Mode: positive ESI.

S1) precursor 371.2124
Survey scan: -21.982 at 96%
55.054:23[C4H7+] 57.070:19[C4H9+] 71.085:31[C5H11+] 73.046:77 83.049:27[C5H7O+] 91.057:76 101.059:81[C5H9O2+] 111.044:85[C6H7O2+] 129.054:100[C6H9O3+] 134.131:16 147.065:58[C6H11O4+] 173.105:16 179.090:31[C6H12N4NaO+] 197.100:54[C6H14N4NaO2+] 260.247:15
-> Ion formula C12H28N8NaO4+; adduct and structure open. This scan alone may not settle the call. Estimated probability 0.96. tR 9.3 min. CE 35.

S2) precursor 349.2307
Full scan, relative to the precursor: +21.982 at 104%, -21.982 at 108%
89.059:47[C4H9O2+] 102.851:22 106.146:20 131.011:31 175.118:100[C6H15N4O2+] 203.032:45 216.110:26 227.177:26 255.295:25 294.918:26 326.295:23
-> Ion formula C12H29N8O4+; adduct and structure open. This scan alone may not settle the call. Estimated probability 0.97. tR 9.3 min. CE 35.

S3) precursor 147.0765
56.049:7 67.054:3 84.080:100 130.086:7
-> Ion formula C5H11N2O3+; adduct and structure open. The spectrum may be mixed. tR 9.3 min. CE 35.

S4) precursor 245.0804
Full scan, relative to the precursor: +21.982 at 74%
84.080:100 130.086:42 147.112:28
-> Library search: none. No formula scored well. By mass alone: 147.112 C6H15N2O2+, 130.086 C6H12NO2+, 84.080 C5H10N+. Often a marker: 84.080 (lysine or pipecolate immonium); isomers are possible. tR 9.3 min. CE 35.

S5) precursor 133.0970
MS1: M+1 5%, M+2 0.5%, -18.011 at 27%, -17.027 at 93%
70.065:100[C4H8N+] 116.070:8[C5H10NO2+]
-> Likely Ornithine, NCCCC(N)C(=O)O (C5H12N2O2, [M+H]+). Estimated probability 0.83. tR 9.3 min. CE 35.
Possible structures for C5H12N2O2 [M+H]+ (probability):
- 83% Ornithine, NCCCC(N)C(=O)O
- 17% not listed

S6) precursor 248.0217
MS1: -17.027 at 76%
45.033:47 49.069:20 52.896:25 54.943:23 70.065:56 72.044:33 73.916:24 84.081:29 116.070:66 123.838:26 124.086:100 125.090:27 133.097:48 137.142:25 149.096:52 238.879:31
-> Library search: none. No formula scored well. By mass alone: 72.044 C3H6NO+, 70.065 C4H8N+, 45.033 C2H5O+. Often a marker: 70.065 (proline immonium); isomers are possible. tR 9.3 min. CE 35.

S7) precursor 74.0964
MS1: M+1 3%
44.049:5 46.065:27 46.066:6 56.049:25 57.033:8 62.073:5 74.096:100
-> Ion formula C4H12N+; adduct and structure open. tR 9.3 min. CE 35.

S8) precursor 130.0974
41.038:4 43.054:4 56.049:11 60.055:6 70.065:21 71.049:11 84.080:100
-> Ion formula C5H12N3O+; adduct and structure open. Possibly formed in the source. The spectrum may be mixed. tR 9.3 min. CE 35.

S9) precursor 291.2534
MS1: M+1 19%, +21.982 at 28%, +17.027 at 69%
57.070:53[C4H9+] 71.085:29[C5H11+] 85.101:21[C6H13+] 89.059:100 131.122:8 133.085:20 144.830:7 151.096:20[C6H15O4+] 183.176:7 205.944:7 222.175:7
-> Likely 2-[2-(2-decoxyethoxy)ethoxy]ethanol, CCCCCCCCCCOCCOCCOCCO or a close isomer (C16H34O4, [M+H]+). Estimated probability 0.72. tR 9.3 min. CE 35.
Possible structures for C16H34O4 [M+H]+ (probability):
- 72% 2-[2-(2-decoxyethoxy)ethoxy]ethanol, CCCCCCCCCCOCCOCCOCCO
- 28% not listed

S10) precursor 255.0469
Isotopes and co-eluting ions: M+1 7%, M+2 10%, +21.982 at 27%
58.995:4 76.021:6[C2H6NS+] 88.021:100[C3H6NS+] 122.027:21[C3H8NO2S+] 134.026:42[C4H8NO2S+]
-> Tentatively Djenkolic Acid, NC(CSCSCC(N)C(=O)O)C(=O)O or a related isomer (C7H14N2O4S2, [M+H]+). Estimated probability 0.51. tR 9.3 min. CE 35.
Possible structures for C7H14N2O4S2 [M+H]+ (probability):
- 46% Djenkolic Acid, NC(CSCSCC(N)C(=O)O)C(=O)O
- 24% NC(CCSSCC(N)C(=O)O)C(=O)O
- 8% O=C(O)C(CS)NCNC(CS)C(=O)O
- 4% CC(SSCC(N)C(=O)O)C(N)C(=O)O
- 3% O=C(O)CSCNCNCSCC(=O)O
- 15% not listed

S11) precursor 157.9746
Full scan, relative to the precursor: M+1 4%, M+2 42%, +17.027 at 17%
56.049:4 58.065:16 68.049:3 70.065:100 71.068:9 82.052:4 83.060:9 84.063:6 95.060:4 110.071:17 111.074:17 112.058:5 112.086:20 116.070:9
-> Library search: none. No formula scored well. tR 9.4 min. CE 35.

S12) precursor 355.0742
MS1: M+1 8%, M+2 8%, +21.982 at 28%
76.021:9[C2H6NS+] 76.039:8[C2H6NO2+] 84.044:7[C4H6NO+] 85.039:37[C3H5N2O+] 92.016:14[C2H6NOS+] 107.993:7 112.039:13[C5H6NO2+] 113.034:13[C4H5N2O2+] 116.016:8[C4H6NOS+] 130.049:31[C5H8NO3+] 131.045:51[C4H7N2O3+] 131.993:18 162.021:7[C5H8NO3S+] 177.032:100[C5H9N2O3S+] 179.048:17[C5H11N2O3S+] 209.004:7[C5H9N2O3S2+] 211.020:12[C5H11N2O3S2+] 235.020:13[C7H11N2O3S2+]
-> Likely Cys-Gly disulfide, NC(CSSCC(N)C(=O)NCC(=O)O)C(=O)NCC(=O)O or a close isomer (C10H18N4O6S2, [M+H]+). Estimated probability 0.73. tR 9.4 min. CE 35.
Possible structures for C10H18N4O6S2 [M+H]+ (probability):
- 73% Cys-Gly disulfide, NC(CSSCC(N)C(=O)NCC(=O)O)C(=O)NCC(=O)O
- 27% not listed

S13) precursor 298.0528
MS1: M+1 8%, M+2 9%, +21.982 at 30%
55.018:26[C3H3O+] 74.006:18[C2H4NS+] 74.023:15[C2H4NO2+] 76.021:13[C2H6NS+] 84.044:18[C4H6NO+] 85.039:69[C3H5N2O+] 92.016:22[C2H6NOS+] 99.055:8[C4H7N2O+] 112.039:33[C5H6NO2+] 113.034:17[C4H5N2O2+] 120.011:10[C3H6NO2S+] 122.027:56[C3H8NO2S+] 130.050:84[C5H8NO3+] 131.045:47[C4H7N2O3+] 131.993:8[C4H6NS2+] 145.061:11[C5H9N2O3+] 177.033:100[C5H9N2O3S+] 298.053:8[precursor]
-> Likely Cystinylglycine, NC(CSSCC(N)C(=O)NCC(=O)O)C(=O)O or a close isomer (C8H15N3O5S2, [M+H]+). Likely class: Carboxylic acids and derivatives. Estimated probability 0.83. tR 9.4 min. CE 35.
Possible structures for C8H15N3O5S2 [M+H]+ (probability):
- 83% Cystinylglycine, NC(CSSCC(N)C(=O)NCC(=O)O)C(=O)O
- 4% NCC(=O)NC(CSSCC(N)C(=O)O)C(=O)O
- 13% not listed

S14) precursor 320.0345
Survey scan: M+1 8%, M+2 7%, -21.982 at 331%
89.060:7[C4H9O2+] 110.975:19[CH3O4S+] 128.986:15[CH5O5S+] 141.993:12[C3H5NNaO2S+] 146.996:6 152.031:9 167.042:25[C5H8N2NaO3+] 175.981:6[C3H7NNaO2S2+] 183.992:6 199.014:13[C5H8N2NaO3S+] 199.981:6[C5H7NNaO2S2+] 201.030:25[C5H10N2NaO3S+] 230.987:10[C5H8N2NaO3S2+] 231.994:4 233.002:10[C5H10N2NaO3S2+] 275.013:26[C7H12N2NaO4S2+] 296.990:4 320.034:100[precursor]
-> Likely Cystinylglycine, NC(CSSCC(N)C(=O)NCC(=O)O)C(=O)O or a close isomer (C8H15N3O5S2, [M+Na]+). Estimated probability 0.82. tR 9.4 min. CE 35.
Possible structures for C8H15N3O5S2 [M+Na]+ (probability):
- 82% Cystinylglycine, NC(CSSCC(N)C(=O)NCC(=O)O)C(=O)O
- 18% not listed

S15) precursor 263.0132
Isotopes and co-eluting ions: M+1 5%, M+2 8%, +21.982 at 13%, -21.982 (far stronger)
70.065:5[C4H8N+] 84.080:23[C5H10N+] 85.084:9 94.996:3 95.010:9[C3H4NaO2+] 115.153:3 126.982:4[C3H4NaO2S+] 129.102:5 130.086:5[C6H12NO2+] 131.089:4 141.993:100[C3H5NNaO2S+] 144.009:33[C3H7NNaO2S+] 175.981:10[C3H7NNaO2S2+] 263.013:48[precursor]
-> Likely Cystine, NC(CSSCC(N)C(=O)O)C(=O)O (C6H12N2O4S2, [M+Na]+). Estimated probability 0.84. tR 9.4 min. CE 35.
Possible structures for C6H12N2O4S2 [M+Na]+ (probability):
- 84% Cystine, NC(CSSCC(N)C(=O)O)C(=O)O
- 16% not listed

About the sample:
Sample origin: Homo sapiens
Acquired on: Thermo Orbitrap Fusion Lumos Tribrid
Sample: material: bone marrow serum; clinical group: leukemia, short-term responder to CD19 CAR T therapy; time: day 28 after CAR T infusion; treatment: CD19 CAR T cell therapy; method: HILIC positive; sample source: Bone marrow serum
Study: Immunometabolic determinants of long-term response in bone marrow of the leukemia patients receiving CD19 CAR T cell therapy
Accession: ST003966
